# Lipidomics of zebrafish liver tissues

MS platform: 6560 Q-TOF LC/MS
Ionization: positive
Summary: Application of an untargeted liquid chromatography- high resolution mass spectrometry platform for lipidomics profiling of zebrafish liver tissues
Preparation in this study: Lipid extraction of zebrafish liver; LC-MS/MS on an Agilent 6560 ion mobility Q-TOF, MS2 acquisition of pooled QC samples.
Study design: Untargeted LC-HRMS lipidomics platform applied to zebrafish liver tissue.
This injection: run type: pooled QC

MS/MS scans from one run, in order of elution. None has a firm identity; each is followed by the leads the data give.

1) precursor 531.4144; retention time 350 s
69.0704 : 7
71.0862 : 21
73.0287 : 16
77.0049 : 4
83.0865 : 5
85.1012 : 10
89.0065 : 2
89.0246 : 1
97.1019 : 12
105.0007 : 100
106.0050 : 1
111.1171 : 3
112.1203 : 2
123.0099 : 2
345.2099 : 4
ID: [M+H]+ of C30H58O5S; probably CCCCCCCCCCCCOC(=O)CCSCCC(=O)OCCCCCCC(O)CCCCC or a near isomer. Class: Carboxylic acids and derivatives.
Chance of each structure for C30H58O5S [M+H]+: Didodecyl 3,3'-sulphinylbispropionate, CCCCCCCCCCCCOC(=O)CC[S+]([O-])CCC(=O)OCCCCCCCCCCCC (30%); CCCCCCCCCCCCOC(=O)CCSCCC(=O)OCCCCCCC(O)CCCCC (5%); CCCCCCCCCCCCOC(=O)CCSCC(O)C(=O)OCCCCCCCCCCCC (4%); CC(C)CCCCCCCCCOC(=O)CC[S+]([O-])CCC(=O)OCCCCCCCCCC(C)C (in silico) (3%); CCCCCCCCCCCCOC(=O)CCSCCC(=O)OCCCCCCCCCCCCO (in silico) (3%); not listed (55%)
Peak formulas, by exact mass: 69.0704 C5H9+; 71.0862 C5H11+; 73.0287 C3H5O2+; 77.0049 C2H5OS+; 83.0865 C6H11+; 85.1012 C6H13+; 97.1019 C7H13+; 105.0007 C3H5O2S+; 345.2099 C18H33O4S+

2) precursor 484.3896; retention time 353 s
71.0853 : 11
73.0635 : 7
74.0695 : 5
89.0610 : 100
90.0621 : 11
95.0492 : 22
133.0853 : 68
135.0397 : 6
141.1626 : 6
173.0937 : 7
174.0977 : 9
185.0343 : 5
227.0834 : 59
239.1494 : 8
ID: Ion formula C24H54NO8+; adduct and structure open. This scan alone may not settle the call.

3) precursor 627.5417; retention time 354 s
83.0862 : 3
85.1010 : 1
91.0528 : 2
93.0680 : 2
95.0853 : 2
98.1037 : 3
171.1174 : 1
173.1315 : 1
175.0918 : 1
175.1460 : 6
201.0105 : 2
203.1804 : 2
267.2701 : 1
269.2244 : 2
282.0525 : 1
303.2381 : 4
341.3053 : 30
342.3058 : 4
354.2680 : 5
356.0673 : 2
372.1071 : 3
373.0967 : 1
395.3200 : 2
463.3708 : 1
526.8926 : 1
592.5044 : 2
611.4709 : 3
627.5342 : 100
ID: Tentative composition C41H71O4+. This scan alone may not settle the call.
Peak formulas, by exact mass: 83.0862 C6H11+; 85.1010 C6H13+; 95.0853 C7H11+; 173.1315 C13H17+; 203.1804 C15H23+; 269.2244 C20H29+; 341.3053 C21H41O3+; 627.5342 C41H71O4+ (precursor)

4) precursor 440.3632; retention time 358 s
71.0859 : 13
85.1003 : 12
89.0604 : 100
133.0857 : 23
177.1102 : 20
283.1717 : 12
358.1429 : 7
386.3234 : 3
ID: Tentatively CCCCCCCCCCOCCOCCOCCOCCOCCOCCO or a related isomer (C22H46O7, [M+NH4]+).
Chance of each structure for C22H46O7 [M+NH4]+: CCCCCCCCCCOCCOCCOCCOCCOCCOCCO (61%); CC(C)CCCCCCCOCCOCCOCCOCCOCCOCCO (6%); not listed (33%)
Peak formulas, by exact mass: 71.0859 C5H11+; 85.1003 C6H13+; 89.0604 C4H9O2+; 133.0857 C6H13O3+

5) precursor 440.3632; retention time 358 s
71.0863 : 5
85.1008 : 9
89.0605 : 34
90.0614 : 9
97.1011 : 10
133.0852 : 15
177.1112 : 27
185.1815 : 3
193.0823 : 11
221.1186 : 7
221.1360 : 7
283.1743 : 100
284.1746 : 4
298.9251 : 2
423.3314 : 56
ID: Tentatively CCCCCCCCCCOCCOCCOCCOCCOCCOCCO or a related isomer (C22H46O7, [M+NH4]+).
Chance of each structure for C22H46O7 [M+NH4]+: CCCCCCCCCCOCCOCCOCCOCCOCCOCCO (42%); CCCCCCCCC(C)OCCOCCOCCOCCOCCOCCO (in silico) (5%); CCCCCC(CCC)COCCOCCOCCOCCOCCOCCO (5%); not listed (48%)
Peak formulas, by exact mass: 71.0863 C5H11+; 85.1008 C6H13+; 89.0605 C4H9O2+; 97.1011 C7H13+; 133.0852 C6H13O3+; 177.1112 C8H17O4+; 283.1743 C12H27O7+; 423.3314 C22H47O7+ (loss of NH3)

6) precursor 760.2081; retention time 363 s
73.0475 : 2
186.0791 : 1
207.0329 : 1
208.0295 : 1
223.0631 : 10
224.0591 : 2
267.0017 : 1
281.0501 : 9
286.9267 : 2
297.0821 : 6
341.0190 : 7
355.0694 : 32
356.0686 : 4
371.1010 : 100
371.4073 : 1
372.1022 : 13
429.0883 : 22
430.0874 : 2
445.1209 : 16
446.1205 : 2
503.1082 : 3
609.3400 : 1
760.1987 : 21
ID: Likely siloxane background ion.

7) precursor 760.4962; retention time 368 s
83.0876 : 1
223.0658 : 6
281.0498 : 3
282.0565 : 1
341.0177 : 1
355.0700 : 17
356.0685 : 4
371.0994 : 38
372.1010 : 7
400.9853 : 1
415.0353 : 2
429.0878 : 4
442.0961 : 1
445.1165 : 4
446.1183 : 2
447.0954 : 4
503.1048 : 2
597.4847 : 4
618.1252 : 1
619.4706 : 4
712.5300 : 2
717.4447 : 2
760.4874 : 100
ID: Ion formula C41H72NNaO8P+; adduct and structure open.

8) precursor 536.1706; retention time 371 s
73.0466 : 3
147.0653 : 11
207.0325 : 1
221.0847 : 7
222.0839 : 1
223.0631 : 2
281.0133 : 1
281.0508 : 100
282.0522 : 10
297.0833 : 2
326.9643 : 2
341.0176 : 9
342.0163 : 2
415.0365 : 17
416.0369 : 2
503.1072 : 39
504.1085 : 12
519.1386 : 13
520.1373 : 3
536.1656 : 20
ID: Likely siloxane background ion.

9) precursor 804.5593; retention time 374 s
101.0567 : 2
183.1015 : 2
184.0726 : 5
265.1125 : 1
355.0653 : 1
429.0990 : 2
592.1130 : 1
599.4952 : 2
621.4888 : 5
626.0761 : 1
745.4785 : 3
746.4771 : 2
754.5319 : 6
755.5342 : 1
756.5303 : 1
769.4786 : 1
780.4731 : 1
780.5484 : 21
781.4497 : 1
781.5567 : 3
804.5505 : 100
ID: Tentative composition C46H79NO8P+.

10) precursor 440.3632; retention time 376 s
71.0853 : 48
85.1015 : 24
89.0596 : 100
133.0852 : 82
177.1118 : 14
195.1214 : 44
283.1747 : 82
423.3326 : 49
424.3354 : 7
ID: Tentatively CCCCCCCCCCOCCOCCOCCOCCOCCOCCO or a related isomer (C22H46O7, [M+NH4]+).
Chance of each structure for C22H46O7 [M+NH4]+: CCCCCCCCCCOCCOCCOCCOCCOCCOCCO (42%); CCCCCCCCC(C)OCCOCCOCCOCCOCCOCCO (in silico) (5%); CCCCCC(CCC)COCCOCCOCCOCCOCCOCCO (5%); not listed (48%)
Peak formulas, by exact mass: 71.0853 C5H11+; 85.1015 C6H13+; 89.0596 C4H9O2+; 133.0852 C6H13O3+; 177.1118 C8H17O4+; 195.1214 C8H19O5+; 283.1747 C12H27O7+; 423.3326 C22H47O7+ (loss of NH3)

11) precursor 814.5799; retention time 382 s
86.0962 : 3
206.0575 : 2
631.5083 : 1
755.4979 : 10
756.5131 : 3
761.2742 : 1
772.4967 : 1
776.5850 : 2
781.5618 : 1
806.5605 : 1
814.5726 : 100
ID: Ion C46H82NNaO7P+, likely [M+Na]+ of C46H82NO7P; structure open.
Peak formulas, by exact mass: 86.0962 C5H12N+; 755.4979 C43H73NaO7P+ (loss of C3H9N); 814.5726 C46H82NNaO7P+ (precursor)

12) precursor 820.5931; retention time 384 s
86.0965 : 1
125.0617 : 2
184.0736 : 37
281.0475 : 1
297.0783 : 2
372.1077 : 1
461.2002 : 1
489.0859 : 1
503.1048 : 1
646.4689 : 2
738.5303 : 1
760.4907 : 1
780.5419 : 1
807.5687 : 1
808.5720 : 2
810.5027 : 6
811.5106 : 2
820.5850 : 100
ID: Tentative composition C47H83NO8P+.
Peak formulas, by exact mass: 184.0736 C5H15NO4P+; 820.5850 C47H83NO8P+ (precursor)

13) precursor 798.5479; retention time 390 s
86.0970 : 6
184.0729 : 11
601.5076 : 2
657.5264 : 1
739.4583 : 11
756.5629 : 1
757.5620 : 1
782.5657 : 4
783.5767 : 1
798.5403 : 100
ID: Ion formula C42H82KNO8P+; adduct and structure open. Class: Glycerophospholipids. This scan alone may not settle the call.
Peak formulas, by exact mass: 86.0970 C5H12N+; 798.5403 C42H82KNO8P+ (precursor)

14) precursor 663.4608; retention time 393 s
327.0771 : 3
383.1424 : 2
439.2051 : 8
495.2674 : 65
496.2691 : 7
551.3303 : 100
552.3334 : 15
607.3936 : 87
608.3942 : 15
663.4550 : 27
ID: [M+H]+ of C42H63O4P, probably Tris(2,4-di-tert-butylphenyl)phosphate, CC(C)(C)c1ccc(OP(=O)(Oc2ccc(C(C)(C)C)cc2C(C)(C)C)Oc2ccc(C(C)(C)C)cc2C(C)(C)C)c(C(C)(C)C)c1. Class: Organic phosphoric acids and derivatives.
Chance of each structure for C42H63O4P [M+H]+: Tris(2,4-di-tert-butylphenyl)phosphate, CC(C)(C)c1ccc(OP(=O)(Oc2ccc(C(C)(C)C)cc2C(C)(C)C)Oc2ccc(C(C)(C)C)cc2C(C)(C)C)c(C(C)(C)C)c1 (82%); not listed (18%)
Peak formulas, by exact mass: 439.2051 C26H32O4P+; 495.2674 C30H40O4P+; 551.3303 C34H48O4P+; 607.3936 C38H56O4P+ (loss of C4H8); 663.4550 C42H64O4P+ (precursor)

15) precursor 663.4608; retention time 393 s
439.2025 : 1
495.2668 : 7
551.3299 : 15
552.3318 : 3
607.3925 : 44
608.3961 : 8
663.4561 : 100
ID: [M+H]+ of C42H63O4P, probably Tris(2,4-di-tert-butylphenyl)phosphate, CC(C)(C)c1ccc(OP(=O)(Oc2ccc(C(C)(C)C)cc2C(C)(C)C)Oc2ccc(C(C)(C)C)cc2C(C)(C)C)c(C(C)(C)C)c1. Class: Organic phosphoric acids and derivatives.
Chance of each structure for C42H63O4P [M+H]+: Tris(2,4-di-tert-butylphenyl)phosphate, CC(C)(C)c1ccc(OP(=O)(Oc2ccc(C(C)(C)C)cc2C(C)(C)C)Oc2ccc(C(C)(C)C)cc2C(C)(C)C)c(C(C)(C)C)c1 (88%); not listed (12%)
Peak formulas, by exact mass: 495.2668 C30H40O4P+; 551.3299 C34H48O4P+; 607.3925 C38H56O4P+ (loss of C4H8); 663.4561 C42H64O4P+ (precursor)

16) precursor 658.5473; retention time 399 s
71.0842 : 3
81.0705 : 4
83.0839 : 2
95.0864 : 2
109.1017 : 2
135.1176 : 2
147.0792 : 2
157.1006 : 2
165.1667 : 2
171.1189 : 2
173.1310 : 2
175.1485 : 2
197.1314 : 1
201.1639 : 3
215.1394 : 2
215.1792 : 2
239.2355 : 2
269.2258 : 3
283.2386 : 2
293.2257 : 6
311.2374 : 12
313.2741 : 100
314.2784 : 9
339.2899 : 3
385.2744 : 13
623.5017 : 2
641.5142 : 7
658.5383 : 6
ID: Tentative composition C41H72NO5+.
Peak formulas, by exact mass: 293.2257 C22H29+; 311.2374 C22H31O+; 313.2741 C19H37O3+; 385.2744 C25H37O3+; 641.5142 C41H69O5+ (loss of NH3); 658.5383 C41H72NO5+ (precursor)

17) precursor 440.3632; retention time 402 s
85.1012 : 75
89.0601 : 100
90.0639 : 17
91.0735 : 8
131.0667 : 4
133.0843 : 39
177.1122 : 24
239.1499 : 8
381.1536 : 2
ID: Tentatively CCCCCCCCCCOCCOCCOCCOCCOCCOCCO or a related isomer (C22H46O7, [M+NH4]+).
Chance of each structure for C22H46O7 [M+NH4]+: CCCCCCCCCCOCCOCCOCCOCCOCCOCCO (29%); not listed (71%)
Peak formulas, by exact mass: 85.1012 C6H13+; 89.0601 C4H9O2+; 177.1122 C8H17O4+; 239.1499 C10H23O6+

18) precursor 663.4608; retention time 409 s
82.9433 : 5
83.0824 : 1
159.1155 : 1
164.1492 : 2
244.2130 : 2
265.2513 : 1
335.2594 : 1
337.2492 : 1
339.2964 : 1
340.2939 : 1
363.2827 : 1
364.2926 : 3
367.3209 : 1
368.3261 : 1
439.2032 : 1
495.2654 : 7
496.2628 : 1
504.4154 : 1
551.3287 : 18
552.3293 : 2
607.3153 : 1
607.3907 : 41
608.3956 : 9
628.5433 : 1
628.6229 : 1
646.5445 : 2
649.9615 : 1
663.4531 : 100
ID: [M+H]+ of C42H63O4P, probably Tris(2,4-di-tert-butylphenyl)phosphate, CC(C)(C)c1ccc(OP(=O)(Oc2ccc(C(C)(C)C)cc2C(C)(C)C)Oc2ccc(C(C)(C)C)cc2C(C)(C)C)c(C(C)(C)C)c1. Class: Organic phosphoric acids and derivatives.
Chance of each structure for C42H63O4P [M+H]+: Tris(2,4-di-tert-butylphenyl)phosphate, CC(C)(C)c1ccc(OP(=O)(Oc2ccc(C(C)(C)C)cc2C(C)(C)C)Oc2ccc(C(C)(C)C)cc2C(C)(C)C)c(C(C)(C)C)c1 (85%); not listed (15%)
Peak formulas, by exact mass: 495.2654 C30H40O4P+; 551.3287 C34H48O4P+; 607.3907 C38H56O4P+ (loss of C4H8); 663.4531 C42H64O4P+ (precursor)

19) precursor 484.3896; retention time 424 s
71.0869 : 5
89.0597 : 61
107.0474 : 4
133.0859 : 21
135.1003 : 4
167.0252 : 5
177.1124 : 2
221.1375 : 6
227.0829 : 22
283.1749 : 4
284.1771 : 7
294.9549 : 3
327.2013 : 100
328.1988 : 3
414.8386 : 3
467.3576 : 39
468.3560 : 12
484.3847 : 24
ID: Tentatively CCCCCCCCCCOCCOCCOCCOCCOCCOCCOCCO or a related isomer (C24H50O8, [M+NH4]+).
Chance of each structure for C24H50O8 [M+NH4]+: CCCCCCCCCCOCCOCCOCCOCCOCCOCCOCCO (45%); CCCCCC(CCC)COCCOCCOCCOCCOCCOCCOCCO (6%); CC(C)CCCCCCCOCCOCCOCCOCCOCCOCCOCCO (3%); not listed (46%)
Peak formulas, by exact mass: 89.0597 C4H9O2+; 133.0859 C6H13O3+; 221.1375 C10H21O5+; 283.1749 C12H27O7+; 327.2013 C14H31O8+; 467.3576 C24H51O8+ (loss of NH3); 484.3847 C24H54NO8+ (precursor)
